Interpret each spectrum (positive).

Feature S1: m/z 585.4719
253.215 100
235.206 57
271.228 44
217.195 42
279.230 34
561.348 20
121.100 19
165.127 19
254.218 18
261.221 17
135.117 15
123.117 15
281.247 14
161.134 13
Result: Tentative formulas, best first: C34H65O7+ (87% of fragment height). The first would be C34H64O7 as [M+H]+. If C34H65O7+: assigned ions: 281.247 C18H33O2+, 279.230 C18H31O2+, 271.228 C16H31O3+, 261.221 C18H29O+, 253.215 C16H29O2+, 235.206 C16H27O+, 217.195 C16H25+, 165.127 C11H17O+, 135.117 C10H15+, 123.117 C9H15+, 121.100 C9H13+. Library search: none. It comes off at 7.3 min.

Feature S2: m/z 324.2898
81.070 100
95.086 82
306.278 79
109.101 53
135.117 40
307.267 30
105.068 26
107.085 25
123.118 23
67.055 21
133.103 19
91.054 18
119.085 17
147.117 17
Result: C20H38NO2+; most likely C20H37NO2 as [M+H]+. No structure assigned. It comes off at 7.4 min.
Peaks:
306.278: C20H36NO+ loss of H2O
147.117: C11H15+ loss of C9H23NO2
135.117: C10H15+ loss of C10H23NO2
119.085: C9H11+
109.101: C8H13+
107.085: C8H11+
95.086: C7H11+
91.054: C7H7+
81.070: C6H9+
67.055: C5H7+

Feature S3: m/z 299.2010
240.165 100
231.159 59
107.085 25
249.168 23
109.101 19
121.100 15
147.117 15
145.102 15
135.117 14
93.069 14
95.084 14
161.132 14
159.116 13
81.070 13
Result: Fragments with one fitting formula: 161.132 C12H17+, 159.116 C12H15+, 147.117 C11H15+, 145.102 C11H13+, 135.117 C10H15+, 109.101 C8H13+, 107.085 C8H11+, 81.070 C6H9+. No formula scored well. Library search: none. It comes off at 7.5 min.

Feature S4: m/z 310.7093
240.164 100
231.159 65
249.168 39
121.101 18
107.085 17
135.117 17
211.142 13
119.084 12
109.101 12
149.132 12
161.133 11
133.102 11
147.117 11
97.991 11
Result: Fragments with one fitting formula: 109.101 C8H13+, 107.085 C8H11+. No formula scored well. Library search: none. It comes off at 7.5 min.

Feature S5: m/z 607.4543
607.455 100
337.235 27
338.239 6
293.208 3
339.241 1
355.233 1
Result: Best ion formula, uncertain: C34H64NaO7+. It comes off at 7.6 min.

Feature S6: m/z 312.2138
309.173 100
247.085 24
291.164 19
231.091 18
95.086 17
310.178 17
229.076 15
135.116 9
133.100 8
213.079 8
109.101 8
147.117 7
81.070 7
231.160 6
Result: Fragments with one fitting formula: 109.101 C8H13+, 95.086 C7H11+, 81.070 C6H9+. No formula scored well. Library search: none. It comes off at 7.6 min.

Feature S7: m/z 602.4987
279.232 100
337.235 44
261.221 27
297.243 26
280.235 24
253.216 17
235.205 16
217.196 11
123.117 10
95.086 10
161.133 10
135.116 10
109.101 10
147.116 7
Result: Best ion formula, uncertain: C34H68NO7+. Another ion of the same compound would help confirm this. It comes off at 7.6 min.
Peaks:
297.243: C18H33O3+
279.232: C18H31O2+
261.221: C18H29O+
253.216: C16H29O2+
235.205: C16H27O+
217.196: C16H25+
161.133: C12H17+
147.116: C11H15+
135.116: C10H15+
123.117: C9H15+
109.101: C8H13+
95.086: C7H11+

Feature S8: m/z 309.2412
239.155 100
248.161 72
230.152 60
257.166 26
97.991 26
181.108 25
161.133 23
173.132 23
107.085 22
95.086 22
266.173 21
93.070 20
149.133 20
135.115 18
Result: Fragments with one fitting formula: 161.133 C12H17+, 149.133 C11H17+, 107.085 C8H11+, 95.086 C7H11+, 93.070 C7H9+. No formula scored well. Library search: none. It comes off at 7.7 min.

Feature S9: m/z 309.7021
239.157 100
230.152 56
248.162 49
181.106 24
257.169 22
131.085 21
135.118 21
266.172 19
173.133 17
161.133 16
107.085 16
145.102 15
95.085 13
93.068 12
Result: Fragments with one fitting formula: 107.085 C8H11+, 95.085 C7H11+. No formula scored well. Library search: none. It comes off at 7.7 min.

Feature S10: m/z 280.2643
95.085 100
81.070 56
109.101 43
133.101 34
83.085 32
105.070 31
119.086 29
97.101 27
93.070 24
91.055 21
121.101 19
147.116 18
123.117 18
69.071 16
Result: Likely the lipid FA 18:2 amide (C18H33NO, [M+H]+). It comes off at 7.7 min.
Peaks:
147.116: C11H15+ loss of C7H19NO
133.101: C10H13+ loss of C8H21NO
123.117: C9H15+ loss of C9H19NO
121.101: C9H13+ loss of C9H21NO
119.086: C9H11+ loss of C9H23NO
109.101: C8H13+ loss of C10H21NO
105.070: C8H9+ loss of C10H25NO
97.101: C7H13+ loss of C11H21NO
95.085: C7H11+ loss of C11H23NO
93.070: C7H9+ loss of C11H25NO
91.055: C7H7+ loss of C11H27NO
83.085: C6H11+ loss of C12H23NO
81.070: C6H9+ loss of C12H25NO
69.071: C5H9+

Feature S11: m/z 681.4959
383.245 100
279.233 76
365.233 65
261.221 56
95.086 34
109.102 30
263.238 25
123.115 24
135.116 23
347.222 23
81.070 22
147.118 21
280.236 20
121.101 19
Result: Fragments with one fitting formula: 147.118 C11H15+, 135.116 C10H15+, 121.101 C9H13+, 109.102 C8H13+, 95.086 C7H11+, 81.070 C6H9+. Tentative formulas, best first: C39H69O9+ (92% of fragment height). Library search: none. It comes off at 7.8 min.

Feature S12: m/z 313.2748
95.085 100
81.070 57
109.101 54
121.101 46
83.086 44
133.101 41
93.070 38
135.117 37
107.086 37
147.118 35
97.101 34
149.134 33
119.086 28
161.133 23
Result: C19H37O3+; most likely C19H36O3 as [M+H]+. No structure assigned. It comes off at 7.9 min.
Peaks:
161.133: C12H17+ loss of C7H20O3
147.118: C11H15+ loss of C8H22O3
135.117: C10H15+ loss of C9H22O3
133.101: C10H13+ loss of C9H24O3
121.101: C9H13+ loss of C10H24O3
119.086: C9H11+ loss of C10H26O3
109.101: C8H13+
107.086: C8H11+
97.101: C7H13+
95.085: C7H11+
93.070: C7H9+
83.086: C6H11+
81.070: C6H9+

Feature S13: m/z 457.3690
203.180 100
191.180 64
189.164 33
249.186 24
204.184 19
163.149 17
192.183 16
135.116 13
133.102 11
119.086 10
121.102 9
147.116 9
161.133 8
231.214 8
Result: Tentatively Oleanolic acid, CC1(C)CCC2(C(=O)O)CCC3(C)C(=CCC4C5(C)CCC(O)C(C)(C)C5CCC43C)C2C1 or a related isomer (C30H48O3, [M+H]+). Likely class: Prenol lipids. It comes off at 7.9 min.
Peaks:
249.186: C16H25O2+
203.180: C15H23+
191.180: C14H23+
189.164: C14H21+
163.149: C12H19+
161.133: C12H17+
147.116: C11H15+
135.116: C10H15+
133.102: C10H13+
121.102: C9H13+
119.086: C9H11+
Chance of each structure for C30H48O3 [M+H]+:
21% Oleanolic acid, CC1(C)CCC2(C(=O)O)CCC3(C)C(=CCC4C5(C)CCC(O)C(C)(C)C5CCC43C)C2C1
12% Ursolic acid, CC1CCC2(C(=O)O)CCC3(C)C(=CCC4C5(C)CCC(O)C(C)(C)C5CCC43C)C2C1C
7% Katonic acid, CC1(C(=O)O)CCC2(C)CCC3(C)C(=CCC4C5(C)CCC(O)C(C)(C)C5CCC43C)C2C1
5% Ursolic acid (Malol), CC1CC(C(=O)O)C2CCC3(C)C(=CCC4C5(C)CCC(O)C(C)(C)C5CCC43C)C2C1C
5% Oleanolic Acid (Caryophyllin), CC1(C)CC(C(=O)O)C2CCC3(C)C(=CCC4C5(C)CCC(O)C(C)(C)C5CCC43C)C2C1
50% something else

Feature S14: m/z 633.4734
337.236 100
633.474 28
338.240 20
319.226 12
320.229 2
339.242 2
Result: C36H66NaO7+; most likely C36H66O7 as [M+Na]+. No structure assigned. It comes off at 8.0 min.
Chance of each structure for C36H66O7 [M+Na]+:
6% CCCCCC=CCC(O)C(O)CCCCCCCC(=O)OC(CCCCCCCC(=O)O)C(O)CC=CCCCCC (in silico)
3% CCCCCC=CCC(O)C(O)CCCCCCCC(=O)OC(CC=CCCCCC)C(O)CCCCCCCC(=O)O (in silico)
3% CCCCCCC(O)CC=CCCCCCCC(O)C(=O)OC(CCCCCCC=CCC(O)CCCCCC)C(=O)O (in silico)
88% something else

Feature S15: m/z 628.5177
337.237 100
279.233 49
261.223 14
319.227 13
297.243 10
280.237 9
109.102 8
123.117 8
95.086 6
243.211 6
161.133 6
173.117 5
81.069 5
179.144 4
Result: Best ion formula, uncertain: C36H70NO7+. Another ion of the same compound would help confirm this. It comes off at 8.0 min.
Peaks:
337.237: C20H33O4+
319.227: C20H31O3+
297.243: C18H33O3+
279.233: C18H31O2+
243.211: C18H27+
179.144: C12H19O+
173.117: C9H17O3+
161.133: C12H17+
123.117: C9H15+
109.102: C8H13+
95.086: C7H11+
81.069: C6H9+

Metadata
Source: Mus musculus
Mass spectrometer: maXis
Study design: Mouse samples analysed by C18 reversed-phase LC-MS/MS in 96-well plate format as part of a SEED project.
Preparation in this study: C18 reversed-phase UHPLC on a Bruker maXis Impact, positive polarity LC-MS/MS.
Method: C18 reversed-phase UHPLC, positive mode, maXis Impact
Project: SEED - select analysis files
